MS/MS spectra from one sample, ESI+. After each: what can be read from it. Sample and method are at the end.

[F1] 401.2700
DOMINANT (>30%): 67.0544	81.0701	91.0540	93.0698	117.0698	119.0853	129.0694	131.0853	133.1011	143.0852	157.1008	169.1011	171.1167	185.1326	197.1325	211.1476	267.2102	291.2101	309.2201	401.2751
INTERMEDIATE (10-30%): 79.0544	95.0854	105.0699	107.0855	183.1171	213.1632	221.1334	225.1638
Formula candidates: C26H33N4+ (100% of fragment height). Low-mass fragments fit 171.1167 C13H15+, 169.1011 C13H13+, 157.1008 C12H13+, 143.0852 C11H11+, 133.1011 C10H13+, 131.0853 C10H11+, 129.0694 C10H9+, 119.0853 C9H11+, 117.0698 C9H9+, 107.0855 C8H11+, 105.0699 C8H9+, 95.0854 C7H11+, 93.0698 C7H9+, 91.0540 C7H7+, 81.0701 C6H9+, 79.0544 C6H7+, 67.0544 C5H7+. Often a marker: 91.0540 (benzyl or tropylium); isomers are possible. RT = 5.8 min

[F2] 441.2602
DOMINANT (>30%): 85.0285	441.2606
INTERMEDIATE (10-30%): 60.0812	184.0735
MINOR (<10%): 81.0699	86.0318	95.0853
Ion formula probably C25H38NaO5+. A better scan would help confirm this. RT = 5.8 min.
Peaks: 441.2606 C25H38NaO5+ precursor; 184.0735 C9H12O4+•; 95.0853 C7H11+; 85.0285 C4H5O2+; 81.0699 C6H9+

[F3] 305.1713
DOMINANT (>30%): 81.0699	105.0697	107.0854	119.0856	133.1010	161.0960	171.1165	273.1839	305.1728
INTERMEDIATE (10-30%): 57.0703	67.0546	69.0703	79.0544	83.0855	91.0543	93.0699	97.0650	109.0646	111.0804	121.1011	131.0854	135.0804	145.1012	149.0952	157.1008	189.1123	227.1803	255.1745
Ion C16H26NaO4+, likely [M+Na]+ of C16H26O4; structure open. RT = 5.9 min.
Peaks: 305.1728 C16H26NaO4+ precursor; 189.1123 C9H17O4+; 171.1165 C13H15+; 161.0960 C11H13O+; 157.1008 C12H13+; 149.0952 C10H13O+; 145.1012 C11H13+; 135.0804 C9H11O+; 133.1010 C10H13+; 131.0854 C10H11+; 121.1011 C9H13+; 119.0856 C9H11+; 111.0804 C7H11O+; 109.0646 C7H9O+; 107.0854 C8H11+; 105.0697 C8H9+; 97.0650 C6H9O+; 93.0699 C7H9+; 91.0543 C7H7+; 83.0855 C6H11+; 81.0699 C6H9+; 79.0544 C6H7+; 69.0703 C5H9+; 67.0546 C5H7+; 57.0703 C4H9+

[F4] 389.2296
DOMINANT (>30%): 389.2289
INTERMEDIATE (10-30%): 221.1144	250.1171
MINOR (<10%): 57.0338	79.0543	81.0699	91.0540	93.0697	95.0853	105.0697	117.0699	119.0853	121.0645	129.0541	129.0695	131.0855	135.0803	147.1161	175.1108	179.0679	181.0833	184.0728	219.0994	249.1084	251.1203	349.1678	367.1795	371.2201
Tentatively the lipid FA 20:4;O3 methyl ester (C21H34O5, [M+Na]+). RT = 5.9 min.
Peaks: 389.2289 C21H34NaO5+ precursor; 371.2201 C21H32NaO4+; 221.1144 C11H18NaO3+; 219.0994 C11H16NaO3+; 181.0833 C8H14NaO3+; 179.0679 C8H12NaO3+; 175.1108 C12H15O+; 147.1161 C11H15+; 135.0803 C9H11O+; 131.0855 C10H11+; 129.0695 C10H9+; 129.0541 C6H9O3+; 121.0645 C8H9O+; 119.0853 C9H11+; 117.0699 C9H9+; 105.0697 C8H9+; 95.0853 C7H11+; 93.0697 C7H9+; 91.0540 C7H7+; 81.0699 C6H9+; 79.0543 C6H7+; 57.0338 C3H5O+

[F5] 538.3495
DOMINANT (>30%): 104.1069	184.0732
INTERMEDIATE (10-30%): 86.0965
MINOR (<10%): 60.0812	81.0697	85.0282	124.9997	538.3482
Probably LPC 18:1;O, C26H52NO8P, as [M+H]+. RT = 5.9 min.
Peaks: 538.3482 C26H53NO8P+ precursor; 184.0732 C5H15NO4P+; 124.9997 C2H6O4P+; 104.1069 C5H14NO+; 86.0965 C5H12N+; 85.0282 C4H5O2+; 81.0697 C6H9+; 60.0812 C3H10N+

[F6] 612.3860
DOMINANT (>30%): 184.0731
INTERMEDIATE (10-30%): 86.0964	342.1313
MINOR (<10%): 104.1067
Formula candidates: C29H59NO10P+ (95% of fragment height); C34H55NNaO7+ (95% of fragment height). Assuming C29H59NO10P+: peaks explained: 342.1313 C12H25NO8P+, 184.0731 C5H15NO4P+, 104.1067 C5H14NO+, 86.0964 C5H12N+. RT = 5.9 min

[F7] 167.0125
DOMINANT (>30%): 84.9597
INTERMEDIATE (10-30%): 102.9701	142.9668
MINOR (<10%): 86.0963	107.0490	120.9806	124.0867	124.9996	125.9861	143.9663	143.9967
Likely calcium adduct ion: CaC5H7N2O2+. RT = 5.9 min

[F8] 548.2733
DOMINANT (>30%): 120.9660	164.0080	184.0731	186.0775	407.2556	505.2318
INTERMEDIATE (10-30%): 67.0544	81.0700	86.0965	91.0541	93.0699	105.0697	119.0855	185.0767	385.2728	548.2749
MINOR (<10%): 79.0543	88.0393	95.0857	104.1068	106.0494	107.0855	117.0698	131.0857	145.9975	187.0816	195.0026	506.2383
Composition C27H44NNaO7P+; not identified further. RT = 5.9 min.
Peaks: 548.2749 C27H44NNaO7P+ precursor; 505.2318 C25H39NaO7P+; 385.2728 C25H37O3+; 195.0026 C3H9NaO6P+; 164.0080 C2H8NNaO4P+; 145.9975 C2H6NNaO3P+; 131.0857 C10H11+; 119.0855 C9H11+; 117.0698 C9H9+; 107.0855 C8H11+; 106.0494 C3H8NO3+; 105.0697 C8H9+; 104.1068 C5H14NO+; 95.0857 C7H11+; 93.0699 C7H9+; 91.0541 C7H7+; 88.0393 C3H6NO2+; 86.0965 C5H12N+; 81.0700 C6H9+; 79.0543 C6H7+; 67.0544 C5H7+

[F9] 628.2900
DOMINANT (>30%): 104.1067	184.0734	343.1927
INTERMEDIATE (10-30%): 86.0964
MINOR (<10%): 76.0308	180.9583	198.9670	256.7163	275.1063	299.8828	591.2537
Low-mass fragments fit 104.1067 C5H14NO+, 86.0964 C5H12N+. Often a marker: 104.1067 (choline); isomers are possible. RT = 6.0 min

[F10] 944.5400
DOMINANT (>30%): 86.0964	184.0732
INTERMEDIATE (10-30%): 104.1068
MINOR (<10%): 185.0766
Low-mass fragments fit 104.1068 C5H14NO+, 86.0964 C5H12N+. RT = 6.0 min

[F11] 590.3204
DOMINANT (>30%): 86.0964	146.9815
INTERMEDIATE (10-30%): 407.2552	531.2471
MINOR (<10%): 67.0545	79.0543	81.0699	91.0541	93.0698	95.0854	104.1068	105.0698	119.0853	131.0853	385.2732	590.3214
Tentatively the lipid LPC 22:6 (C30H50NO7P, [M+Na]+). RT = 6.0 min.
Peaks: 590.3214 C30H50NNaO7P+ precursor; 531.2471 C27H41NaO7P+; 385.2732 C25H37O3+; 146.9815 C2H5NaO4P+; 131.0853 C10H11+; 119.0853 C9H11+; 105.0698 C8H9+; 104.1068 C5H14NO+; 95.0854 C7H11+; 93.0698 C7H9+; 91.0541 C7H7+; 86.0964 C5H12N+; 81.0699 C6H9+; 79.0543 C6H7+; 67.0545 C5H7+

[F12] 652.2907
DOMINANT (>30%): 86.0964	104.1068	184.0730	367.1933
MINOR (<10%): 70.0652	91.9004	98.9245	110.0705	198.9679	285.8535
Formula candidates: C39H42NO8+ (68% of fragment height). Low-mass fragments fit 104.1068 C5H14NO+, 86.0964 C5H12N+, 70.0652 C4H8N+. Often a marker: 104.1068 (choline); isomers are possible. RT = 6.0 min

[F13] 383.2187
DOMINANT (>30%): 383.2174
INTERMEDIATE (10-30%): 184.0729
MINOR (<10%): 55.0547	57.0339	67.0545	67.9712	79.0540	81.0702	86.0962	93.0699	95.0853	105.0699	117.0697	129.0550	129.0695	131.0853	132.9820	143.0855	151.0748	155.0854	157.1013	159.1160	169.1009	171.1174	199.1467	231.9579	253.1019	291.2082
Low-mass fragments fit 169.1009 C13H13+, 157.1013 C12H13+, 155.0854 C12H11+, 143.0855 C11H11+, 131.0853 C10H11+, 129.0695 C10H9+, 129.0550 C6H9O3+, 117.0697 C9H9+, 105.0699 C8H9+, 95.0853 C7H11+, 93.0699 C7H9+, 86.0962 C5H12N+, 81.0702 C6H9+, 79.0540 C6H7+, 67.0545 C5H7+, 57.0339 C3H5O+, 55.0547 C4H7+. RT = 6.0 min

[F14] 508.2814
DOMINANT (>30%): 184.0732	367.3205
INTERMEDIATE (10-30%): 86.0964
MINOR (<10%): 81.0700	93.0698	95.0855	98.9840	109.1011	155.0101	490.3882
Tentatively the lipid LPE 22:6 (C27H44NO7P, [M+H-H2O]+). This ion alone may not settle the call. RT = 6.0 min.
Peaks: 184.0732 C5H15NO4P+; 155.0101 C3H8O5P+; 109.1011 C8H13+; 98.9840 H4O4P+; 95.0855 C7H11+; 93.0698 C7H9+; 86.0964 C5H12N+; 81.0700 C6H9+

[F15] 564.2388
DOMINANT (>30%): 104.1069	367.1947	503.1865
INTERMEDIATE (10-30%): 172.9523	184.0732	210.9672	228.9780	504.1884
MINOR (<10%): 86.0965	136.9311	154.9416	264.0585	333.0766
Low-mass fragments fit 104.1069 C5H14NO+, 86.0965 C5H12N+. Often a marker: 104.1069 (choline); isomers are possible. RT = 6.0 min

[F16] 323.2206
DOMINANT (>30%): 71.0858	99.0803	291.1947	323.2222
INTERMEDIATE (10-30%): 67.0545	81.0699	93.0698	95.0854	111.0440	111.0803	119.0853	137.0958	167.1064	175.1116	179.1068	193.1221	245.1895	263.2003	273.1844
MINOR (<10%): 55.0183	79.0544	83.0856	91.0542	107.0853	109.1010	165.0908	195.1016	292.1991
Ion C19H31O4+, likely [M+H]+ of C19H30O4; structure open. RT = 6.0 min.
Peaks: 323.2222 C19H31O4+ precursor; 291.1947 C18H27O3+; 273.1844 C18H25O2+; 263.2003 C17H27O2+; 245.1895 C17H25O+; 195.1016 C11H15O3+; 193.1221 C12H17O2+; 179.1068 C11H15O2+; 175.1116 C12H15O+; 167.1064 C10H15O2+; 165.0908 C10H13O2+; 137.0958 C9H13O+; 119.0853 C9H11+; 111.0803 C7H11O+; 111.0440 C6H7O2+; 109.1010 C8H13+; 107.0853 C8H11+; 99.0803 C6H11O+; 95.0854 C7H11+; 93.0698 C7H9+; 91.0542 C7H7+; 83.0856 C6H11+; 81.0699 C6H9+; 79.0544 C6H7+; 71.0858 C5H11+; 67.0545 C5H7+; 55.0183 C3H3O+

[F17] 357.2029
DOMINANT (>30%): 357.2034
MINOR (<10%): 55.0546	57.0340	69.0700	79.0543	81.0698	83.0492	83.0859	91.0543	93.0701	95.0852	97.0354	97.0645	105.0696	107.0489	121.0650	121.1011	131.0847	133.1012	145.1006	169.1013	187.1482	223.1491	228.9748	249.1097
Ion formula probably C20H30NaO4+. RT = 6.0 min.
Peaks: 357.2034 C20H30NaO4+ precursor; 249.1097 C12H18NaO4+; 187.1482 C14H19+; 169.1013 C13H13+; 145.1006 C11H13+; 133.1012 C10H13+; 131.0847 C10H11+; 121.1011 C9H13+; 121.0650 C8H9O+; 107.0489 C7H7O+; 105.0696 C8H9+; 97.0645 C6H9O+; 95.0852 C7H11+; 93.0701 C7H9+; 91.0543 C7H7+; 83.0859 C6H11+; 83.0492 C5H7O+; 81.0698 C6H9+; 79.0543 C6H7+; 69.0700 C5H9+; 57.0340 C3H5O+; 55.0546 C4H7+

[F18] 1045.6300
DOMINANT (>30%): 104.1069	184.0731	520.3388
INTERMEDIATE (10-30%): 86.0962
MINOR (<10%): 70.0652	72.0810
Low-mass fragments fit 104.1069 C5H14NO+, 86.0962 C5H12N+. Often a marker: 104.1069 (choline); isomers are possible. RT = 6.0 min

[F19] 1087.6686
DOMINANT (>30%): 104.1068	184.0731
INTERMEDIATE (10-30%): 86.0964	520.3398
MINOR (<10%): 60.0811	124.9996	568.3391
Ion formula probably C56H101N2O14P2+. RT = 6.0 min.
Peaks: 184.0731 C5H15NO4P+; 124.9996 C2H6O4P+; 104.1068 C5H14NO+; 86.0964 C5H12N+; 60.0811 C3H10N+

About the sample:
Species: Mus musculus
Mass spectrometer: Q Exactive
Preparation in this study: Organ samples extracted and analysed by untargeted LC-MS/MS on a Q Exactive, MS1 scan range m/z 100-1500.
Sex: female
Material: heart
Dataset: ABX 3D Mouse Plates 22-28
Accession: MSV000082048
